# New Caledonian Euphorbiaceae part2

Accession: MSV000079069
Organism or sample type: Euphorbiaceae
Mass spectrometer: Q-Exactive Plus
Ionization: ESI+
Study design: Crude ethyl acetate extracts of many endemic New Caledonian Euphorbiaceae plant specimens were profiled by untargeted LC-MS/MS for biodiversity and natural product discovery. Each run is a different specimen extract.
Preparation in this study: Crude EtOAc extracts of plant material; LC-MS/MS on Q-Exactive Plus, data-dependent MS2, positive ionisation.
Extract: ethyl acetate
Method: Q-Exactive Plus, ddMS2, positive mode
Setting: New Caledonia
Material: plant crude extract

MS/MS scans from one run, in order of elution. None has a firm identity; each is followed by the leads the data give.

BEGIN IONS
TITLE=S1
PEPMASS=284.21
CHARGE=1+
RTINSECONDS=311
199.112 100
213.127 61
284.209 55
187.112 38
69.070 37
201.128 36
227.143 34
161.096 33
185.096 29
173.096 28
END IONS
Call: By mass alone: 69.070 C5H9+. No formula scored well. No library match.

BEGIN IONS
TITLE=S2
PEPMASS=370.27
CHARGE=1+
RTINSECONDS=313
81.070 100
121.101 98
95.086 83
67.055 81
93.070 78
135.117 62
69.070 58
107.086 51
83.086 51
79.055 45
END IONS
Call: By mass alone: 107.086 C8H11+, 95.086 C7H11+, 93.070 C7H9+, 83.086 C6H11+, 81.070 C6H9+, 79.055 C6H7+, 69.070 C5H9+, 67.055 C5H7+. No formula scored well. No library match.

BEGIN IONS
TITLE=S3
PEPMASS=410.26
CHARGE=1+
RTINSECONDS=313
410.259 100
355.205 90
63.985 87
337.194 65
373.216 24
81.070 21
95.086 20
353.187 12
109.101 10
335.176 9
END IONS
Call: Tentative composition C21H38NaO6+. The selected precursor is its M+1 isotope peak.

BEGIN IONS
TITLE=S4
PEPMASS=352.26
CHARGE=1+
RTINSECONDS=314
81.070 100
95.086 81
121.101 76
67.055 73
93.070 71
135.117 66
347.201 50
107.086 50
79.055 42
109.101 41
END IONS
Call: By mass alone: 109.101 C8H13+, 107.086 C8H11+, 95.086 C7H11+, 93.070 C7H9+, 81.070 C6H9+, 79.055 C6H7+, 67.055 C5H7+. No formula scored well. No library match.

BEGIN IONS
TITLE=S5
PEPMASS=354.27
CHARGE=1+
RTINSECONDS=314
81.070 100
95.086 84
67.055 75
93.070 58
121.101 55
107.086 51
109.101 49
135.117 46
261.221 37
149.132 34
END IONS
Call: By mass alone: 149.132 C11H17+, 109.101 C8H13+, 107.086 C8H11+, 95.086 C7H11+, 93.070 C7H9+, 81.070 C6H9+, 67.055 C5H7+. No formula scored well. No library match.

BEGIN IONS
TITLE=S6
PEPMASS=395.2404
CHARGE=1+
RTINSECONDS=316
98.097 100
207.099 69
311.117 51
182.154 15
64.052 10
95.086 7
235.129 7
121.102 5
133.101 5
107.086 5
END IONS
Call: By mass alone: 98.097 C6H12N+, 95.086 C7H11+. No formula scored well. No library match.

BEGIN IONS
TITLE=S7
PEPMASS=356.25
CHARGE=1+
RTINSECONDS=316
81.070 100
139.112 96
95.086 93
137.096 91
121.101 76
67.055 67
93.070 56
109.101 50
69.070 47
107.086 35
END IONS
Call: By mass alone: 109.101 C8H13+, 107.086 C8H11+, 95.086 C7H11+, 93.070 C7H9+, 81.070 C6H9+, 69.070 C5H9+, 67.055 C5H7+. No formula scored well. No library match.

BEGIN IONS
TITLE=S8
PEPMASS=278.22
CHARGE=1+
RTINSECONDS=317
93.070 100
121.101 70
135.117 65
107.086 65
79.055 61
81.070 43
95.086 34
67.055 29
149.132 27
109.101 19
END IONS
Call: Tentative composition C18H29O2+. Class: Fatty Acyls. The selected precursor is its M+1 isotope peak. Confidence 0.90.

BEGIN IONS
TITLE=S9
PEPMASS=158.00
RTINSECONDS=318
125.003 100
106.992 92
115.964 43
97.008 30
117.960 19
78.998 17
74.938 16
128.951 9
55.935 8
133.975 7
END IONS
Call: Likely inorganic or metal-containing ion. This scan alone may not settle the call. Confidence 0.78.

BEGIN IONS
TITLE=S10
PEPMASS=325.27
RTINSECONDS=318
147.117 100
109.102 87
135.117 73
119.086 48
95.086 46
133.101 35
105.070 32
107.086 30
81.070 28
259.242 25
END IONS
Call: By mass alone: 119.086 C9H11+, 109.102 C8H13+, 107.086 C8H11+, 105.070 C8H9+, 95.086 C7H11+, 81.070 C6H9+. No formula scored well. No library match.

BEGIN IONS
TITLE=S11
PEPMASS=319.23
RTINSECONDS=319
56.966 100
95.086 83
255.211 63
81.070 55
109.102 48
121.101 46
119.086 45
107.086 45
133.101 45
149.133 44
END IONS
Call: By mass alone: 119.086 C9H11+, 109.102 C8H13+, 107.086 C8H11+, 95.086 C7H11+, 81.070 C6H9+. No formula scored well. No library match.

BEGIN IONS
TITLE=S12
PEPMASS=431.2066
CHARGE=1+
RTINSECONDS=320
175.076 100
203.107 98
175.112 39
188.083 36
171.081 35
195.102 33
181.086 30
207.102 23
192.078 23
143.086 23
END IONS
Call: By mass alone: 143.086 C11H11+. No formula scored well. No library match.

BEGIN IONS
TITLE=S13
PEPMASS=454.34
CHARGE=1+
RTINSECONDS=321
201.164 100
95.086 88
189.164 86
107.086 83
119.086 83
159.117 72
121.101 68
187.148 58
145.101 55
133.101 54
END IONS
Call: Composition C30H45O3+; not identified further. The selected precursor is its M+1 isotope peak. Confidence 0.93.

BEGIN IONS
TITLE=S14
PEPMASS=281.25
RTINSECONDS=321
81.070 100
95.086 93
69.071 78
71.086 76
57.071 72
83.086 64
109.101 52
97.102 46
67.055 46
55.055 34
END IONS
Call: By mass alone: 81.070 C6H9+, 71.086 C5H11+, 69.071 C5H9+, 67.055 C5H7+, 57.071 C4H9+, 55.055 C4H7+. No formula scored well. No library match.

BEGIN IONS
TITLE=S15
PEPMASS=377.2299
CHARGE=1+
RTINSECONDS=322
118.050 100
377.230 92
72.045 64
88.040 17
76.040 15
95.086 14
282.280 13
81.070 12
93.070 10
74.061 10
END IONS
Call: By mass alone: 118.050 C4H8NO3+, 95.086 C7H11+, 93.070 C7H9+, 88.040 C3H6NO2+, 81.070 C6H9+, 76.040 C2H6NO2+, 74.061 C3H8NO+, 72.045 C3H6NO+. No formula scored well. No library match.

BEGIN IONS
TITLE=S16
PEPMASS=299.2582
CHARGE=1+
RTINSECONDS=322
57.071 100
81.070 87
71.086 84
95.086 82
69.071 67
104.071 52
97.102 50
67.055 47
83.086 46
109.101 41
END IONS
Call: By mass alone: 109.101 C8H13+, 97.102 C7H13+, 95.086 C7H11+, 83.086 C6H11+, 81.070 C6H9+, 71.086 C5H11+, 69.071 C5H9+, 67.055 C5H7+, 57.071 C4H9+. No formula scored well. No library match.

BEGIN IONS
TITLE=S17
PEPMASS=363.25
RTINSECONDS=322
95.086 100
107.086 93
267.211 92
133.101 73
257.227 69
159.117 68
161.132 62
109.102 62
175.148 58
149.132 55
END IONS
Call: By mass alone: 161.132 C12H17+, 159.117 C12H15+, 149.132 C11H17+, 109.102 C8H13+, 107.086 C8H11+, 95.086 C7H11+. No formula scored well. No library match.

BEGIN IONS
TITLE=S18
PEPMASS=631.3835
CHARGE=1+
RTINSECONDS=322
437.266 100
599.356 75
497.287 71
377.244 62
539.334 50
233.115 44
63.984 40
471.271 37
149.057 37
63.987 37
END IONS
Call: No formula scored well. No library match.

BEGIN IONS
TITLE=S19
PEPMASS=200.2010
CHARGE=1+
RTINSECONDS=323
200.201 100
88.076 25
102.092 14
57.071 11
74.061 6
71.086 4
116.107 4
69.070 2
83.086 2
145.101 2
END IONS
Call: By mass alone: 116.107 C6H14NO+, 102.092 C5H12NO+, 88.076 C4H10NO+, 83.086 C6H11+, 74.061 C3H8NO+, 71.086 C5H11+, 69.070 C5H9+, 57.071 C4H9+. No formula scored well. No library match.

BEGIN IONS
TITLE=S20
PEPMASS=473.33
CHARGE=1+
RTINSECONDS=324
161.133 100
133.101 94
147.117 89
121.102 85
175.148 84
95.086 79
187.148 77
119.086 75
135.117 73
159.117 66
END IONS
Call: By mass alone: 161.133 C12H17+, 159.117 C12H15+, 119.086 C9H11+, 95.086 C7H11+. No formula scored well. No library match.

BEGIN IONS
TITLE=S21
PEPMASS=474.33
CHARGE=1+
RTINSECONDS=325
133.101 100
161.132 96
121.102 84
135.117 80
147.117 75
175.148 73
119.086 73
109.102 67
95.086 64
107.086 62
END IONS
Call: By mass alone: 161.132 C12H17+, 119.086 C9H11+, 109.102 C8H13+, 107.086 C8H11+, 95.086 C7H11+. No formula scored well. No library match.

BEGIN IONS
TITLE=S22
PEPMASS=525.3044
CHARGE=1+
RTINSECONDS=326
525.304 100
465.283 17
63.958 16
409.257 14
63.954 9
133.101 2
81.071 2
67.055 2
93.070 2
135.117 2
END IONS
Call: By mass alone: 93.070 C7H9+, 81.071 C6H9+, 67.055 C5H7+. No formula scored well. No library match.

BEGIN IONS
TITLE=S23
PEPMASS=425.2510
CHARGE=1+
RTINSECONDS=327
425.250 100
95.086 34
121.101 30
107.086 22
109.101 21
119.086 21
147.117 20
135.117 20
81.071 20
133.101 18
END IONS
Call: By mass alone: 119.086 C9H11+, 109.101 C8H13+, 107.086 C8H11+, 95.086 C7H11+, 81.071 C6H9+. No formula scored well. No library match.

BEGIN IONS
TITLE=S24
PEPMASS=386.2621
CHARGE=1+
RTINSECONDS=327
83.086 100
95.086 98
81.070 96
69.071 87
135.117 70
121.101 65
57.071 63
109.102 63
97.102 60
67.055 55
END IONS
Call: By mass alone: 109.102 C8H13+, 97.102 C7H13+, 95.086 C7H11+, 83.086 C6H11+, 81.070 C6H9+, 69.071 C5H9+, 67.055 C5H7+, 57.071 C4H9+. No formula scored well. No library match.

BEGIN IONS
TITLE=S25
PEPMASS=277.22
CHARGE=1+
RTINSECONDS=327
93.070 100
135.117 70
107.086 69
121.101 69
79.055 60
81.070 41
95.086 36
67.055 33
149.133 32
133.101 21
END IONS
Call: By mass alone: 67.055 C5H7+. No formula scored well. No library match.

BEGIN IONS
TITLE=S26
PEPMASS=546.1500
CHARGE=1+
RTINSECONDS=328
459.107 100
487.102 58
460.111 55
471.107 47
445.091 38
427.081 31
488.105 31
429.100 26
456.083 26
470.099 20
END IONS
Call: Tentative composition C30H25O10+. The selected precursor is its M+1 isotope peak. Confidence 0.72.

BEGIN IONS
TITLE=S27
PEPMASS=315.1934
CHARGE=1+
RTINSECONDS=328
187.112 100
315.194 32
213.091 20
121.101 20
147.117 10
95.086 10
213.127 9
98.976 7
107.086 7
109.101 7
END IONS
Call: By mass alone: 109.101 C8H13+, 107.086 C8H11+, 95.086 C7H11+. No formula scored well. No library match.

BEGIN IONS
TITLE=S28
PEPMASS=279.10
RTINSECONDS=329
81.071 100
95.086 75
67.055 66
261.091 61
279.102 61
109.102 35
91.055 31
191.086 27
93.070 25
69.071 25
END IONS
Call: By mass alone: 109.102 C8H13+, 95.086 C7H11+, 93.070 C7H9+, 91.055 C7H7+, 81.071 C6H9+, 69.071 C5H9+, 67.055 C5H7+. Possible markers: 91.055 (benzyl or tropylium). No formula scored well. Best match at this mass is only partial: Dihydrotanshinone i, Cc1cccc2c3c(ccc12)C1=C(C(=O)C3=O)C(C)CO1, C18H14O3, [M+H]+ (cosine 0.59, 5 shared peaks).

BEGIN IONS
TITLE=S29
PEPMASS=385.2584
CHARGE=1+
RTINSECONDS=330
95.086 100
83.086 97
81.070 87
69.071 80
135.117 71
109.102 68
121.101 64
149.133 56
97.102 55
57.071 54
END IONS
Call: By mass alone: 149.133 C11H17+, 109.102 C8H13+, 97.102 C7H13+, 95.086 C7H11+, 83.086 C6H11+, 81.070 C6H9+, 69.071 C5H9+, 57.071 C4H9+. No formula scored well. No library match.

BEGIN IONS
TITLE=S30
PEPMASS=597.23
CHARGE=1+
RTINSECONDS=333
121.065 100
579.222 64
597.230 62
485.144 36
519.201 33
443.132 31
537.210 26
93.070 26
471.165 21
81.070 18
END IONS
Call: By mass alone: 121.065 C8H9O+, 93.070 C7H9+, 81.070 C6H9+. No formula scored well. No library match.
